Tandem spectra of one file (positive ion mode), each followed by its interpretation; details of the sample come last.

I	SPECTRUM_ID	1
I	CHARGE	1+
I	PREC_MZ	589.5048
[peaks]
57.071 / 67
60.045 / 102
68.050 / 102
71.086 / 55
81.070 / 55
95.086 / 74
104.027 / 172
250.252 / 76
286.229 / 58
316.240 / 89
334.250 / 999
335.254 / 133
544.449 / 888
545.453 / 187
Ion formula probably C37H66NO4+. What was isolated is the M+1 isotope of that ion. RT 527 s.

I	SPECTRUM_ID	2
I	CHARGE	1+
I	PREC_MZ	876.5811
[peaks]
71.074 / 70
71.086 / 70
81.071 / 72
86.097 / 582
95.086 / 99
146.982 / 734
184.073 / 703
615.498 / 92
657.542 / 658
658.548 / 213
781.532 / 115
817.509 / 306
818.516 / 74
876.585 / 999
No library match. Formula: undetermined. Losses from the precursor: C3H9N to 817.509. Fragments with one fitting formula: 95.086 C7H11+, 86.097 C5H12N+, 81.071 C6H9+, 71.086 C5H11+. RT 528 s.

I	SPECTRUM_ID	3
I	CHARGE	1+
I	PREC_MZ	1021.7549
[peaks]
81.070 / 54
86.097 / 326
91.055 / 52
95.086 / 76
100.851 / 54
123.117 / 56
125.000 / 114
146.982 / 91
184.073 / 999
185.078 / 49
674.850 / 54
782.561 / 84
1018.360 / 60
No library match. Formula: undetermined. Fragments with one fitting formula: 123.117 C9H15+, 95.086 C7H11+, 91.055 C7H7+, 86.097 C5H12N+, 81.070 C6H9+. RT 529 s.

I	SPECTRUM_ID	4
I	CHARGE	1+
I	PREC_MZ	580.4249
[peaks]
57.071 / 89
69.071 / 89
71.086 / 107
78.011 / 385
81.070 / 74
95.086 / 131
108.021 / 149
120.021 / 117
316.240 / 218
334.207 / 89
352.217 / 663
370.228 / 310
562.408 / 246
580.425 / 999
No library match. Formula: undetermined. Fragments with one fitting formula: 95.086 C7H11+, 81.070 C6H9+, 71.086 C5H11+, 69.071 C5H9+, 57.071 C4H9+. RT 531 s.

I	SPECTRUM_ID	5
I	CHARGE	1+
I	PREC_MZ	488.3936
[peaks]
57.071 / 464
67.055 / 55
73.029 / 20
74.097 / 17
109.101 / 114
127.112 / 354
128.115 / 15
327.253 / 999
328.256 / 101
Ion formula probably C27H54NO6+. RT 532 s.
Peak formulas, by exact mass: 57.071 C4H9+; 67.055 C5H7+; 109.101 C8H13+; 127.112 C8H15O+; 327.253 C19H35O4+

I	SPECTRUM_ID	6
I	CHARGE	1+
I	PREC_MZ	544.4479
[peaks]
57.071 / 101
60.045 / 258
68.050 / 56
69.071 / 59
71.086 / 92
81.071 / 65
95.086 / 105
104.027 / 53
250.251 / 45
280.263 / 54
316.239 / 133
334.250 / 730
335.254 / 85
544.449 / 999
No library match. Candidate ion formulas, none certain: C31H63NO4P+ (91% of fragment height); C33H58N3O3+ (91% of fragment height). The first would be C31H62NO4P as [M+H]+. Under C31H63NO4P+: fragments: 334.250 C17H37NO3P+, 280.263 C18H34NO+, 95.086 C7H11+, 81.071 C6H9+, 71.086 C5H11+, 69.071 C5H9+, 68.050 C4H6N+, 60.045 C2H6NO+, 57.071 C4H9+. RT 533 s.

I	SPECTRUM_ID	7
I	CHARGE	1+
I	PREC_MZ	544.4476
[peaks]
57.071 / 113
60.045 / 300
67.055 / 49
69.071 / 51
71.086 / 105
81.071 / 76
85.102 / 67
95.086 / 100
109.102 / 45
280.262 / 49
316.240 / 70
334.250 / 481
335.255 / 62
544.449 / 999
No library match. Candidate ion formulas, none certain: C31H63NO4P+ (91% of fragment height). Fragments with one fitting formula: 109.102 C8H13+, 95.086 C7H11+, 85.102 C6H13+, 81.071 C6H9+, 71.086 C5H11+, 69.071 C5H9+, 67.055 C5H7+, 60.045 C2H6NO+, 57.071 C4H9+. RT 542 s.

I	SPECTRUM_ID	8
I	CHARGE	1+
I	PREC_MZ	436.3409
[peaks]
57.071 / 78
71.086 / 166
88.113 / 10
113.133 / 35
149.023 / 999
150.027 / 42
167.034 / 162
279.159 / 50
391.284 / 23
Ion C26H46NO4+, likely [M+NH4]+ of C26H42O4; structure open. Likely class: Benzene and substituted derivatives. RT 543 s.
Peak formulas, by exact mass: 57.071 C4H9+; 71.086 C5H11+; 149.023 C8H5O3+; 167.034 C8H7O4+; 279.159 C16H23O4+
Ranked candidates for C26H42O4 [M+NH4]+: Dinonyl phthalate, CCCCCCCCCOC(=O)c1ccccc1C(=O)OCCCCCCCCC, p=0.11; Octyl decyl phthalate, CCCCCCCCCCOC(=O)c1ccccc1C(=O)OCCCCCCCC, p=0.05; 1-O-heptyl 2-O-undecyl benzene-1,2-dicarboxylate, CCCCCCCCCCCOC(=O)c1ccccc1C(=O)OCCCCCCC, p=0.04; bis(2-ethylheptyl) benzene-1,2-dicarboxylate, CCCCCC(CC)COC(=O)c1ccccc1C(=O)OCC(CC)CCCCC, p=0.03; something else, p=0.77

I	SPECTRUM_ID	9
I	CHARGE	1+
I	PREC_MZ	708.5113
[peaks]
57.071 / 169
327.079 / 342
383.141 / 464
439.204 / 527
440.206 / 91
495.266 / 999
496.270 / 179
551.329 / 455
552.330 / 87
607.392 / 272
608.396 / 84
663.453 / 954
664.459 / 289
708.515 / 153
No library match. Formula: undetermined. Losses from the precursor: C2H7N to 663.453. Fragments with one fitting formula: 57.071 C4H9+. RT 545 s.

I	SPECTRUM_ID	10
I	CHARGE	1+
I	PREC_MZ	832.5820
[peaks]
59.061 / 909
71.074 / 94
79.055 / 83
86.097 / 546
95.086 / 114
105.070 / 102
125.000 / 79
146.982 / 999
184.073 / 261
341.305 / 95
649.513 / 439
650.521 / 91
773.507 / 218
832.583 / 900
Ion formula probably C46H84NNaO8P+. RT 546 s.
Peak formulas, by exact mass: 79.055 C6H7+; 86.097 C5H12N+; 95.086 C7H11+; 105.070 C8H9+; 146.982 C2H5NaO4P+; 341.305 C21H41O3+; 773.507 C43H75NaO8P+; 832.583 C46H84NNaO8P+ precursor

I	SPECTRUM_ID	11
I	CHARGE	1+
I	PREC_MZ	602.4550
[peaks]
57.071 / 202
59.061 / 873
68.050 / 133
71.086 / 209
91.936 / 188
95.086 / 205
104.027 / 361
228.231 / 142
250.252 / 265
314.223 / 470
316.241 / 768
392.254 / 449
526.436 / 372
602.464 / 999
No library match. Formula: undetermined. Fragments with one fitting formula: 95.086 C7H11+, 71.086 C5H11+, 68.050 C4H6N+, 59.061 C2H7N2+, 57.071 C4H9+. RT 550 s.

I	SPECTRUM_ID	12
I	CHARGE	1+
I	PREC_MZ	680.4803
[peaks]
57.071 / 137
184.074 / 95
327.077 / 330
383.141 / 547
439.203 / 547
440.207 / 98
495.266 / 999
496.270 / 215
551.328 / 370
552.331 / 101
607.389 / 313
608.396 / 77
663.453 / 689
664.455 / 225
Likely Tris(2,4-di-tert-butylphenyl)phosphate, CC(C)(C)c1ccc(OP(=O)(Oc2ccc(C(C)(C)C)cc2C(C)(C)C)Oc2ccc(C(C)(C)C)cc2C(C)(C)C)c(C(C)(C)C)c1 (C42H63O4P, [M+NH4]+). Likely class: Organic phosphoric acids and derivatives. RT 551 s.
Peak formulas, by exact mass: 57.071 C4H9+ (*C(C)(C)C); 327.077 C18H16O4P+; 383.141 C22H24O4P+; 439.203 C26H32O4P+; 495.266 C30H40O4P+; 551.328 C34H48O4P+; 607.389 C38H56O4P+; 663.453 C42H64O4P+
Ranked candidates for C42H63O4P [M+NH4]+: Tris(2,4-di-tert-butylphenyl)phosphate, CC(C)(C)c1ccc(OP(=O)(Oc2ccc(C(C)(C)C)cc2C(C)(C)C)Oc2ccc(C(C)(C)C)cc2C(C)(C)C)c(C(C)(C)C)c1, p=0.85; something else, p=0.15

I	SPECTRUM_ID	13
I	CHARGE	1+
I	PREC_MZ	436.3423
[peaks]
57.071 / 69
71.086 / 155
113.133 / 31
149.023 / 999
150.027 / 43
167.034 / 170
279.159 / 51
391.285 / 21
Ion C26H46NO4+, likely [M+NH4]+ of C26H42O4; structure open. Likely class: Benzene and substituted derivatives. RT 552 s.
Peak formulas, by exact mass: 57.071 C4H9+; 71.086 C5H11+; 149.023 C8H5O3+; 167.034 C8H7O4+; 279.159 C16H23O4+
Ranked candidates for C26H42O4 [M+NH4]+: Dinonyl phthalate, CCCCCCCCCOC(=O)c1ccccc1C(=O)OCCCCCCCCC, p=0.11; Octyl decyl phthalate, CCCCCCCCCCOC(=O)c1ccccc1C(=O)OCCCCCCCC, p=0.05; 1-O-heptyl 2-O-undecyl benzene-1,2-dicarboxylate, CCCCCCCCCCCOC(=O)c1ccccc1C(=O)OCCCCCCC, p=0.04; bis(2-ethylheptyl) benzene-1,2-dicarboxylate, CCCCCC(CC)COC(=O)c1ccccc1C(=O)OCC(CC)CCCCC, p=0.03; something else, p=0.77

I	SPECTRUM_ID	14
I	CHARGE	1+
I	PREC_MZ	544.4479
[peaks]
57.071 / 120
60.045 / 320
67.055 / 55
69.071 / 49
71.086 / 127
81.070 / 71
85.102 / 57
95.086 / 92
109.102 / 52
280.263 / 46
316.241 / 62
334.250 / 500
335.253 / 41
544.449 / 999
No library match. Candidate ion formulas, none certain: C31H63NO4P+ (96% of fragment height). The first would be C31H62NO4P as [M+H]+. Under C31H63NO4P+: peaks explained: 334.250 C17H37NO3P+, 280.263 C18H34NO+, 109.102 C8H13+, 95.086 C7H11+, 85.102 C6H13+, 81.070 C6H9+, 71.086 C5H11+, 69.071 C5H9+, 67.055 C5H7+, 60.045 C2H6NO+, 57.071 C4H9+. RT 553 s.

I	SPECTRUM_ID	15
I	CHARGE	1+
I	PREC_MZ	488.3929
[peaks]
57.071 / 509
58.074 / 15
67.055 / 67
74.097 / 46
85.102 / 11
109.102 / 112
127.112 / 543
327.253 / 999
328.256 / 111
Ion formula probably C27H54NO6+. RT 555 s.
Peak formulas, by exact mass: 57.071 C4H9+; 67.055 C5H7+; 109.102 C8H13+; 127.112 C8H15O+; 327.253 C19H35O4+

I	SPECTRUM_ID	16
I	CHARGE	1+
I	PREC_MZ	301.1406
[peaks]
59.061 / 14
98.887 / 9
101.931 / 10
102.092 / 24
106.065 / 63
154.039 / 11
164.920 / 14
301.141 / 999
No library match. Candidate ion formulas, none certain: C14H17N6O2+ (66% of fragment height). The first would be C14H16N6O2 as [M+H]+. Under C14H17N6O2+: fragment formulas: 106.065 C7H8N+, 102.092 C5H12NO+, 59.061 C2H7N2+. RT 561 s.

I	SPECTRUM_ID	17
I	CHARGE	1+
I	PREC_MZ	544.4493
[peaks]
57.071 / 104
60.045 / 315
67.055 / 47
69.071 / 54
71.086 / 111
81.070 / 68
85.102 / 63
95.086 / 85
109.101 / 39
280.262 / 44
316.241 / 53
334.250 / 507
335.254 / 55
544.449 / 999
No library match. Candidate ion formulas, none certain: C31H63NO4P+ (91% of fragment height). The first would be C31H62NO4P as [M+H]+. Under C31H63NO4P+: assigned ions: 334.250 C17H37NO3P+, 109.101 C8H13+, 95.086 C7H11+, 85.102 C6H13+, 81.070 C6H9+, 71.086 C5H11+, 69.071 C5H9+, 67.055 C5H7+, 60.045 C2H6NO+, 57.071 C4H9+. RT 563 s.

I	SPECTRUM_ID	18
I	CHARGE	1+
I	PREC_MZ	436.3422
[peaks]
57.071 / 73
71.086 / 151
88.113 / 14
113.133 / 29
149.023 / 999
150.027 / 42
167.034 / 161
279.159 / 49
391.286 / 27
Ion C26H46NO4+, likely [M+NH4]+ of C26H42O4; structure open. Likely class: Benzene and substituted derivatives. RT 563 s.
Peak formulas, by exact mass: 57.071 C4H9+; 71.086 C5H11+; 149.023 C8H5O3+; 167.034 C8H7O4+; 279.159 C16H23O4+
Ranked candidates for C26H42O4 [M+NH4]+: Dinonyl phthalate, CCCCCCCCCOC(=O)c1ccccc1C(=O)OCCCCCCCCC, p=0.11; Octyl decyl phthalate, CCCCCCCCCCOC(=O)c1ccccc1C(=O)OCCCCCCCC, p=0.05; 1-O-heptyl 2-O-undecyl benzene-1,2-dicarboxylate, CCCCCCCCCCCOC(=O)c1ccccc1C(=O)OCCCCCCC, p=0.04; bis(2-ethylheptyl) benzene-1,2-dicarboxylate, CCCCCC(CC)COC(=O)c1ccccc1C(=O)OCC(CC)CCCCC, p=0.03; something else, p=0.77

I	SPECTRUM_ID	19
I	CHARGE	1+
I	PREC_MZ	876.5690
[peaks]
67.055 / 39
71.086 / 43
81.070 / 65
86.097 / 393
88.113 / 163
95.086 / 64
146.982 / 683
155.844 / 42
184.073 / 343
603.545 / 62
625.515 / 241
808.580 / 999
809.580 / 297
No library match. Formula: undetermined. Fragments with one fitting formula: 95.086 C7H11+, 88.113 C5H14N+, 86.097 C5H12N+, 81.070 C6H9+. RT 564 s.

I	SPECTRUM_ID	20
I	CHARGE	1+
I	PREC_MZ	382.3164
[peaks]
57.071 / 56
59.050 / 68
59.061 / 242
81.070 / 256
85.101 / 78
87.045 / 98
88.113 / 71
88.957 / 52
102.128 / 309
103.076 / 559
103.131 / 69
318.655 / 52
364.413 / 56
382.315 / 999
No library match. Candidate ion formulas, none certain: C20H40N5O2+ (76% of fragment height). Fragments with one fitting formula: 102.128 C6H16N+, 88.113 C5H14N+, 87.045 C4H7O2+, 85.101 C6H13+, 81.070 C6H9+, 59.061 C2H7N2+, 59.050 C3H7O+, 57.071 C4H9+. RT 565 s.

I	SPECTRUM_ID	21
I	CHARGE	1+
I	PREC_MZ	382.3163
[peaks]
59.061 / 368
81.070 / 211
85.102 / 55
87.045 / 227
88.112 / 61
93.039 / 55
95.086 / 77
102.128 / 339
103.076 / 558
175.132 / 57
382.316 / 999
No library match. Candidate ion formulas, none certain: C20H40N5O2+ (94% of fragment height). Fragments with one fitting formula: 102.128 C6H16N+, 95.086 C7H11+, 88.112 C5H14N+, 87.045 C4H7O2+, 85.102 C6H13+, 81.070 C6H9+, 59.061 C2H7N2+. RT 576 s.

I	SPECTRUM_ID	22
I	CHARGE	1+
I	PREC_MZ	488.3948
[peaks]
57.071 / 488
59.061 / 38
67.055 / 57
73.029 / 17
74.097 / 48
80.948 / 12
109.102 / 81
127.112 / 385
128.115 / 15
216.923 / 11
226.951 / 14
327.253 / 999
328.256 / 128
Ion formula probably C27H54NO6+. RT 576 s.
Peak formulas, by exact mass: 57.071 C4H9+; 67.055 C5H7+; 109.102 C8H13+; 127.112 C8H15O+; 327.253 C19H35O4+

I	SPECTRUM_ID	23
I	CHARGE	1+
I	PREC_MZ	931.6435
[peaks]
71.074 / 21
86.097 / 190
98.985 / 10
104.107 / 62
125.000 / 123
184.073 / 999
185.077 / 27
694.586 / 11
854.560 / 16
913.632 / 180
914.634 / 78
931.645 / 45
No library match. Formula: undetermined. Fragments with one fitting formula: 104.107 C5H14NO+, 86.097 C5H12N+. RT 579 s.

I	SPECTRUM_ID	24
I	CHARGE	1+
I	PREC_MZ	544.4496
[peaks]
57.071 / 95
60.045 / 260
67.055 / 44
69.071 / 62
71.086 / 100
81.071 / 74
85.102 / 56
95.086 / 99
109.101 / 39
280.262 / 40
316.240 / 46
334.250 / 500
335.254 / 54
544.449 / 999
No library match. Candidate ion formulas, none certain: C31H63NO4P+ (91% of fragment height). The first would be C31H62NO4P as [M+H]+. Under C31H63NO4P+: main product ions: 334.250 C17H37NO3P+, 109.101 C8H13+, 95.086 C7H11+, 85.102 C6H13+, 81.071 C6H9+, 71.086 C5H11+, 69.071 C5H9+, 67.055 C5H7+, 60.045 C2H6NO+, 57.071 C4H9+. RT 581 s.

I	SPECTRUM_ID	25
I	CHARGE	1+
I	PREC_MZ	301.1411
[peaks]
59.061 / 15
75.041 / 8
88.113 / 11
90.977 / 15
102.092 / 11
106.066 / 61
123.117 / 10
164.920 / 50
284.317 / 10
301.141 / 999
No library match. Formula: undetermined. Fragments with one fitting formula: 123.117 C9H15+, 106.066 C7H8N+, 102.092 C5H12NO+, 88.113 C5H14N+, 59.061 C2H7N2+. RT 581 s.

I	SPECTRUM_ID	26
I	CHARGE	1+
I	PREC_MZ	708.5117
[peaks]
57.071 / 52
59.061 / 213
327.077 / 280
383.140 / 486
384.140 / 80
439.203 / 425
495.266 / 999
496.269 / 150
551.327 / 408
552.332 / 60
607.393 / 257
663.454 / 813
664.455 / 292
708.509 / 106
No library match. Formula: undetermined. Losses from the precursor: C2H7N to 663.454. Fragments with one fitting formula: 59.061 C2H7N2+, 57.071 C4H9+. RT 582 s.

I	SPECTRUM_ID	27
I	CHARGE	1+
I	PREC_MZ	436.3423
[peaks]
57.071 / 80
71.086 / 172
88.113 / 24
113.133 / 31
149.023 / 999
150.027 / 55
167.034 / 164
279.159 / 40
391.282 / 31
Ion C26H46NO4+, likely [M+NH4]+ of C26H42O4; structure open. Likely class: Benzene and substituted derivatives. RT 582 s.
Peak formulas, by exact mass: 57.071 C4H9+; 71.086 C5H11+; 149.023 C8H5O3+; 167.034 C8H7O4+; 279.159 C16H23O4+
Ranked candidates for C26H42O4 [M+NH4]+: Dinonyl phthalate, CCCCCCCCCOC(=O)c1ccccc1C(=O)OCCCCCCCCC, p=0.11; Octyl decyl phthalate, CCCCCCCCCCOC(=O)c1ccccc1C(=O)OCCCCCCCC, p=0.05; 1-O-heptyl 2-O-undecyl benzene-1,2-dicarboxylate, CCCCCCCCCCCOC(=O)c1ccccc1C(=O)OCCCCCCC, p=0.04; bis(2-ethylheptyl) benzene-1,2-dicarboxylate, CCCCCC(CC)COC(=O)c1ccccc1C(=O)OCC(CC)CCCCC, p=0.03; something else, p=0.77

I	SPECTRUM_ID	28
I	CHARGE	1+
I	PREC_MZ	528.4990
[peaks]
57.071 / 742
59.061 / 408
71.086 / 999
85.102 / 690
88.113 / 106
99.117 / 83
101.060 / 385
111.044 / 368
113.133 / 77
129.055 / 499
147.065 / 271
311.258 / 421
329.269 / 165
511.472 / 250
Ion C32H66NO4+, likely [M+NH4]+ of C32H62O4; structure open. Likely class: Fatty Acyls. RT 586 s.
Peak formulas, by exact mass: 57.071 C4H9+; 71.086 C5H11+; 85.102 C6H13+; 99.117 C7H15+; 101.060 C5H9O2+; 111.044 C6H7O2+; 113.133 C8H17+; 129.055 C6H9O3+; 147.065 C6H11O4+; 329.269 C19H37O4+; 511.472 C32H63O4+
Ranked candidates for C32H62O4 [M+NH4]+: bis(11-methyldodecyl) hexanedioate, CC(C)CCCCCCCCCCOC(=O)CCCCC(=O)OCCCCCCCCCCC(C)C, p=0.16; ditridecyl hexanedioate, CCCCCCCCCCCCCOC(=O)CCCCC(=O)OCCCCCCCCCCCCC, p=0.12; something else, p=0.72

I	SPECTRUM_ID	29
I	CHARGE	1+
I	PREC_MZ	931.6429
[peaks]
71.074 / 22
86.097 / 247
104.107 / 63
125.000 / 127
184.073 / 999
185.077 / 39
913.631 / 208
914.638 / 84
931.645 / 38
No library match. Formula: undetermined. Fragments with one fitting formula: 104.107 C5H14NO+, 86.097 C5H12N+. RT 588 s.

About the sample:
Species: Homo sapiens
Sample: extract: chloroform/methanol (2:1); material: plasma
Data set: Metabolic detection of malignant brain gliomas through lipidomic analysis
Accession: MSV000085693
